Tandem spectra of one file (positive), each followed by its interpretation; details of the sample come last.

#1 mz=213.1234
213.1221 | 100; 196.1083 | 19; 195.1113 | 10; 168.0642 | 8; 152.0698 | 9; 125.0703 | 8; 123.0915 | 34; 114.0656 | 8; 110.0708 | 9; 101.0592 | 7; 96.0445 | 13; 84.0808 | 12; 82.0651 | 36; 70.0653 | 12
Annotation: Ion formula probably C10H17N2O3+. Elutes at 0.3 min.
Chance of each structure for C10H16N2O3 [M+H]+: Pro-Pro, O=C(O)C1CCCN1C(=O)C1CCCN1, p=11%; none of these, p=89%
Peaks: m/z 213.1221 C10H17N2O3+ precursor; m/z 152.0698 C8H10NO2+ loss of C2H7NO; m/z 125.0703 C6H9N2O+ loss of C4H8O2; m/z 123.0915 C7H11N2+ loss of C3H6O3; m/z 101.0592 C5H9O2+; m/z 96.0445 C5H6NO+; m/z 84.0808 C5H10N+; m/z 82.0651 C5H8N+; m/z 70.0653 C4H8N+

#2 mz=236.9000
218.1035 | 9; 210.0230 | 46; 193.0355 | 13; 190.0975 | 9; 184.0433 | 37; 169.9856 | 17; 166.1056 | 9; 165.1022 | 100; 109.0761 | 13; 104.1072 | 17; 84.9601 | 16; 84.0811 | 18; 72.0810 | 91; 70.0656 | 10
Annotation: Not annotated. Elutes at 0.2 min.

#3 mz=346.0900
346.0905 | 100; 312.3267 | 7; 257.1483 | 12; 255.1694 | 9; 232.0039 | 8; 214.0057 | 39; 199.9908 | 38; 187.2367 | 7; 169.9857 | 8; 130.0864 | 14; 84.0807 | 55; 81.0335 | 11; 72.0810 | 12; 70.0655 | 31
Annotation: By mass alone: 130.0864 C6H12NO2+, 84.0807 C5H10N+, 81.0335 C5H5O+, 72.0810 C4H10N+, 70.0655 C4H8N+. Possible markers: 84.0807 (lysine or pipecolate immonium), 70.0655 (proline immonium). Elutes at 0.3 min.

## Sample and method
Organism or sample type: Rattus
Acquired on: Q Exactive
Preparation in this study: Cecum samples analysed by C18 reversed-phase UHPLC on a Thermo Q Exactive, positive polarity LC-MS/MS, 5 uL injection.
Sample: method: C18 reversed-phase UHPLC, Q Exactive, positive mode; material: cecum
Project: SEED - Rat Cecum
